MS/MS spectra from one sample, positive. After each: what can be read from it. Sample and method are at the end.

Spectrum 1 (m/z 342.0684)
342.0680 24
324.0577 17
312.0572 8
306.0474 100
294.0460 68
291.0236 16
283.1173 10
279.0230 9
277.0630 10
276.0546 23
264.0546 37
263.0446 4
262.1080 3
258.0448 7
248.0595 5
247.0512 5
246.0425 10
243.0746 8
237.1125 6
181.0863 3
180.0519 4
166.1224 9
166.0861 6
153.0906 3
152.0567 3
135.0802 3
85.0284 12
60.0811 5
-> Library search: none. Formula: undetermined. Precursor loses H2O to 324.0577, 2 H2O to 306.0474. Fragments with one fitting formula: 85.0284 C4H5O2+. tR 9.0 min.

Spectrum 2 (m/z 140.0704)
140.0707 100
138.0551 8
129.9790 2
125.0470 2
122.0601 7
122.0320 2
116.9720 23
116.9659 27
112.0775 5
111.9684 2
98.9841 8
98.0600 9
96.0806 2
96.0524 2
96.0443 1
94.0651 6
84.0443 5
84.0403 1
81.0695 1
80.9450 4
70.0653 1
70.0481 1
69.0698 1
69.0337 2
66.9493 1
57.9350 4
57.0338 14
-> The ion is C7H10NO2+. tR 8.8 min.

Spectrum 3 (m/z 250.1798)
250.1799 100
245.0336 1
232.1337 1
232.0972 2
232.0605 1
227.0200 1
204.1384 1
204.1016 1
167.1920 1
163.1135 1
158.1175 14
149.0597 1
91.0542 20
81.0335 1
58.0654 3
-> Likely formula C15H24NO2 ([M]+, ion C15H24NO2+). Estimated probability 0.88. tR 9.0 min.
Ranked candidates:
  C[N+](C)(CCCCCC(=O)O)Cc1ccccc1 as [M]+ (in silico): 0.21
  8-(benzylamino)octanoic acid, O=C(O)CCCCCCCNCc1ccccc1 as [M+H]+: 0.03
  something else: 0.76
Fragment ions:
  m/z 58.0654 C3H8N+ (C12H16O2 lost)
  m/z 91.0542 C7H7+ (C8H17NO2 lost)
  m/z 149.0597 C9H9O2+ (C6H15N lost)
  m/z 158.1175 C8H16NO2+ (C7H8 lost)
  m/z 250.1799 C15H24NO2+ precursor

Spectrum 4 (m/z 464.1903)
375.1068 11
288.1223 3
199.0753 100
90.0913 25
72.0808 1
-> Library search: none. Candidate ion formulas, none certain: C23H30NO9+ (score 0.70, explains 100%). Assuming C23H30NO9+: peaks explained: 375.1068 C19H19O8+, 199.0753 C13H11O2+. tR 9.2 min.

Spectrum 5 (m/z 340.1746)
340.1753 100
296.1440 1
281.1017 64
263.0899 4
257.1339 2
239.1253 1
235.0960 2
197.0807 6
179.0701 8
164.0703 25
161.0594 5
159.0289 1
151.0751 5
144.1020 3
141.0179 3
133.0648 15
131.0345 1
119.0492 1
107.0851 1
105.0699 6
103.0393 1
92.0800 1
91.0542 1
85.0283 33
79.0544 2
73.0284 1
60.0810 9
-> Tentatively the lipid CAR 10:4;O2 (C17H25NO6, [M+H]+). Estimated probability 0.55. tR 9.3 min.
Fragment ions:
  m/z 60.0810 C3H10N+
  m/z 85.0283 C4H5O2+
  m/z 105.0699 C8H9+
  m/z 133.0648 C9H9O+
  m/z 141.0179 C6H5O4+ (C11H21NO2 lost)
  m/z 144.1020 C7H14NO2+ (C10H12O4 lost)
  m/z 151.0751 C9H11O2+ (C8H15NO4 lost)
  m/z 161.0594 C10H9O2+ (C7H17NO4 lost)
  m/z 164.0703 C9H10NO2+ (C8H16O4 lost)
  m/z 179.0701 C10H11O3+ (C7H15NO3 lost)
  m/z 197.0807 C10H13O4+ (C7H13NO2 lost)
  m/z 281.1017 C14H17O6+ (C3H9N lost)
  m/z 340.1753 C17H26NO6+ precursor

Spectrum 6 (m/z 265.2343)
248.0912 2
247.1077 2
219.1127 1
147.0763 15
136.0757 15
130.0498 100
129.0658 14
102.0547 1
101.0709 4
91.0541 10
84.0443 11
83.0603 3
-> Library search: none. Formula: undetermined. tR 9.1 min.

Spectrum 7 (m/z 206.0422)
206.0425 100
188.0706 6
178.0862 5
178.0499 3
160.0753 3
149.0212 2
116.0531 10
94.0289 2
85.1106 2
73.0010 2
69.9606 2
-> Best ion formula, uncertain: C8H9NNaO4+. Another ion of the same compound would help confirm this. tR 9.0 min.

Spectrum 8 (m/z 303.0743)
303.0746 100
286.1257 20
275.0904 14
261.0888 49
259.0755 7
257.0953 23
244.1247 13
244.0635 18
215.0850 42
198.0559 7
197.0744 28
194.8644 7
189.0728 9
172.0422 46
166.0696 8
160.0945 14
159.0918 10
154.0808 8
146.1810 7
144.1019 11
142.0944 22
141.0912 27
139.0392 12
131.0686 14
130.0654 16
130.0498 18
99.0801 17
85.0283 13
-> Best ion formula, uncertain: C13H16KN2O4+. Another ion of the same compound would help confirm this. tR 9.1 min.

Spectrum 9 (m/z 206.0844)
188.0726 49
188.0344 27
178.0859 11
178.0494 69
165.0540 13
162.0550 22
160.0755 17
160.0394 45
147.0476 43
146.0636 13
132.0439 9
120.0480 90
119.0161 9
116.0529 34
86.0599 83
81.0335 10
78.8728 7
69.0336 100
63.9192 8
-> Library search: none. Candidate ion formulas, none certain: C8H16NO3S+ (score 0.80, explains 50%). Top candidate: [M+H]+ of C8H15NO3S. Assuming C8H16NO3S+: fragment formulas: 147.0476 C6H11O2S+, 146.0636 C6H12NOS+, 120.0480 C4H10NOS+, 119.0161 C4H7O2S+, 116.0529 C5H10NS+, 86.0599 C4H8NO+, 81.0335 C5H5O+, 69.0336 C4H5O+. Precursor loses C2H4O2 to 146.0636. tR 8.9 min.

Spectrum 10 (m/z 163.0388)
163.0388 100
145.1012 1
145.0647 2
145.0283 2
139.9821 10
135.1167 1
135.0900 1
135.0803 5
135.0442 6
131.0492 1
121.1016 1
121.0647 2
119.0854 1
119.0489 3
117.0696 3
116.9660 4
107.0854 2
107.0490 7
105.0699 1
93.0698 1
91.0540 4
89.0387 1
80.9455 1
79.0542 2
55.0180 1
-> Best ion formula, uncertain: C9H7O3+. A better scan would help confirm this. tR 8.7 min.

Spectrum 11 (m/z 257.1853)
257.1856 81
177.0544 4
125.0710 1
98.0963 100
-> Best ion formula, uncertain: C13H25N2O3+. A better scan would help confirm this. Estimated probability 0.85. tR 8.8 min.
Fragment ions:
  m/z 98.0963 C6H12N+ (C7H13NO3 lost)
  m/z 257.1856 C13H25N2O3+ precursor

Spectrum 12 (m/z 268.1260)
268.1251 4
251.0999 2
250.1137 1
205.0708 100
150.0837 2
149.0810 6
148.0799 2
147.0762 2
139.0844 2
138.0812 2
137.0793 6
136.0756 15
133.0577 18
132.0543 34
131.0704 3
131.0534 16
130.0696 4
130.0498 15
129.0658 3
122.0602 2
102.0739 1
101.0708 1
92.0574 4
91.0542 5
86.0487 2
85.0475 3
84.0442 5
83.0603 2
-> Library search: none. Candidate ion formulas, none certain: C10H19N3NaO4+ (score 0.09, explains 68%). Fragments with one fitting formula: 149.0810 C6H13O4+, 130.0498 C5H8NO3+. tR 9.1 min.

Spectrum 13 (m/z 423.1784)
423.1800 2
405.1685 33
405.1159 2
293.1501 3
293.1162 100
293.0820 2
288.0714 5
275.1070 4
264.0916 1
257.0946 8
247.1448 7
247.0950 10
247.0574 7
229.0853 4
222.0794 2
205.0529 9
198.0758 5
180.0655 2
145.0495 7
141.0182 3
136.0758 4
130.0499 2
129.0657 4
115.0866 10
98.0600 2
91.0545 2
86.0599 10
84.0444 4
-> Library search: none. Candidate ion formulas, none certain: C19H28N4O5P+ (score 0.09, explains 92%). Precursor loses H2O to 405.1685. Fragments with one fitting formula: 145.0495 C6H9O4+, 115.0866 C5H11N2O+, 86.0599 C4H8NO+. tR 8.8 min.

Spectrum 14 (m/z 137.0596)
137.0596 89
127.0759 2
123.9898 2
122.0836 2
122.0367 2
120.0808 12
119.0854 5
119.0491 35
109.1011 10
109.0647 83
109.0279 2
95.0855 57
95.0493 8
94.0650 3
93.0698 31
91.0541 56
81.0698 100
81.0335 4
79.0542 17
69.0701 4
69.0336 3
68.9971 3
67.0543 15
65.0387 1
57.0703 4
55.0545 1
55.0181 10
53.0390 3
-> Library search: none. Formula: undetermined. Precursor loses H2O to 119.0491, CO to 109.0647, CO2 to 93.0698, CH2O2 to 91.0541. Fragments with one fitting formula: 109.0647 C7H9O+, 95.0493 C6H7O+, 93.0698 C7H9+, 91.0541 C7H7+, 81.0698 C6H9+, 79.0542 C6H7+, 67.0543 C5H7+, 55.0181 C3H3O+. Possible markers: 91.0541 (benzyl or tropylium). tR 8.8 min.

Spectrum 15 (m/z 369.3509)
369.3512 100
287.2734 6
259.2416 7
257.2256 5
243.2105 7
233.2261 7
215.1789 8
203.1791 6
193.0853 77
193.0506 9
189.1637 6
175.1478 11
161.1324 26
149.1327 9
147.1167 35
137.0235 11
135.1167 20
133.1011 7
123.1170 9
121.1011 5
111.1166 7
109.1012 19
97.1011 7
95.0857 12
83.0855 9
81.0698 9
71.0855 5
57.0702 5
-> The ion is C27H45+. Estimated probability 1.00. tR 8.9 min.
Ranked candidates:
  Cholesterol, CC(C)CCCC(C)C1CCC2C3CC=C4CC(O)CCC4(C)C3CCC12C as [M+H-H2O]+: 0.26
  5-beta-cholestan-3-beta,6-beta-diol, CC(C)CCCC(C)C1CCC2C3CC(O)C4CC(O)CCC4(C)C3CCC12C as [M+H-2H2O]+: 0.08
  5alpha-Hydroxycholesterol, CC(C)CCCC(C)C1CCC2C3CCC4(O)CC(O)CCC4(C)C3CCC12C as [M+H-2H2O]+: 0.06
  CC(C)CCCC(C)C1CCC2C3CCC4CC(O)CC(O)C4(C)C3CCC12C as [M+H-2H2O]+: 0.05
  CC(C)CCCC(C)C1CCC2C3C(O)CC4=CCCCC4(C)C3CCC12C as [M+H-H2O]+: 0.03
  something else: 0.52
Fragment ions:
  m/z 57.0702 C4H9+
  m/z 71.0855 C5H11+
  m/z 81.0698 C6H9+
  m/z 83.0855 C6H11+
  m/z 95.0857 C7H11+
  m/z 97.1011 C7H13+
  m/z 109.1012 C8H13+
  m/z 111.1166 C8H15+
  m/z 121.1011 C9H13+
  m/z 123.1170 C9H15+
  m/z 133.1011 C10H13+
  m/z 135.1167 C10H15+
  m/z 147.1167 C11H15+
  m/z 149.1327 C11H17+
  m/z 161.1324 C12H17+
  m/z 175.1478 C13H19+ (C14H26 lost)
  m/z 189.1637 C14H21+ (C13H24 lost)
  m/z 203.1791 C15H23+ (C12H22 lost)
  m/z 215.1789 C16H23+ (C11H22 lost)
  m/z 233.2261 C17H29+ (C10H16 lost)
  m/z 243.2105 C18H27+ (C9H18 lost)
  m/z 257.2256 C19H29+ (C8H16 lost)
  m/z 259.2416 C19H31+ (C8H14 lost)
  m/z 287.2734 C21H35+ (C6H10 lost)
  m/z 369.3512 C27H45+ precursor

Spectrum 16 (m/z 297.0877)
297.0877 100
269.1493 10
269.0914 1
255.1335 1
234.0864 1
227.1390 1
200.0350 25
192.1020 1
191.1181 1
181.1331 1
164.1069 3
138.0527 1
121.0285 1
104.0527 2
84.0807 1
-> Best ion formula, uncertain: C11H18N2NaO4S+. Estimated probability 0.74. tR 9.3 min.
Fragment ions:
  m/z 104.0527 C4H10NS+ (C7H8NNaO4 lost)
  m/z 121.0285 C7H5O2+ (C4H13N2NaO2S lost)
  m/z 138.0527 C5H9NNaO2+ (C6H9NO2S lost)
  m/z 164.1069 C10H14NO+ (CH4NNaO3S lost)
  m/z 200.0350 C6H11NNaO3S+ (C5H7NO lost)
  m/z 297.0877 C11H18N2NaO4S+ precursor

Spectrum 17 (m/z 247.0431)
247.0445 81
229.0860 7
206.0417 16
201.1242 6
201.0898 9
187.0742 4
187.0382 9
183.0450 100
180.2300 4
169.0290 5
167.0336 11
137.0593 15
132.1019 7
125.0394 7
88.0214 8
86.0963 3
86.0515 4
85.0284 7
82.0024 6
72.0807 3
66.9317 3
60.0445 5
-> Likely formula C8H16O3S2 ([M+Na]+, ion C8H16NaO3S2+). Another ion of the same compound would help confirm this. Estimated probability 0.72. tR 9.0 min.
Fragment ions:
  m/z 85.0284 C4H5O2+ (C4H11NaOS2 lost)
  m/z 125.0394 C5H10NaS+ (C3H6O3S lost)
  m/z 169.0290 C6H10NaO2S+ (C2H6OS lost)
  m/z 183.0450 C7H12NaO2S+ (CH4OS lost)
  m/z 247.0445 C8H16NaO3S2+ precursor

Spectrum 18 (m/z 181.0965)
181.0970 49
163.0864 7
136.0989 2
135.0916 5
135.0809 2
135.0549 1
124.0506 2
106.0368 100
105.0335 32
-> Best ion formula, uncertain: C9H13N2O2+. A better scan would help confirm this. tR 9.3 min.

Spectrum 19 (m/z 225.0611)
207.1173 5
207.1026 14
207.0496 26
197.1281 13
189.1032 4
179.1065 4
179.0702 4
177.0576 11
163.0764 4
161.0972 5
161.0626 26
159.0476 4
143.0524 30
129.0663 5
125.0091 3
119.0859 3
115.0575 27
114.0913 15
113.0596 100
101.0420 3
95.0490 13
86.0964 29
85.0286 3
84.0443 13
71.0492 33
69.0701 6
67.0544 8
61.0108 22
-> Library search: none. Formula: undetermined. Precursor loses H2O to 207.0496, CH4S to 177.0576. Fragments with one fitting formula: 84.0443 C4H6NO+. tR 9.0 min.

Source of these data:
Sample origin: Homo sapiens
Treatment: smokers
Method: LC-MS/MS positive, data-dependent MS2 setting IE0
Material: urine
Title: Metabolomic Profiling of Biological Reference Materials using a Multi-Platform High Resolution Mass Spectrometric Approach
Tags: Metabolomics, Biofluid
MassIVE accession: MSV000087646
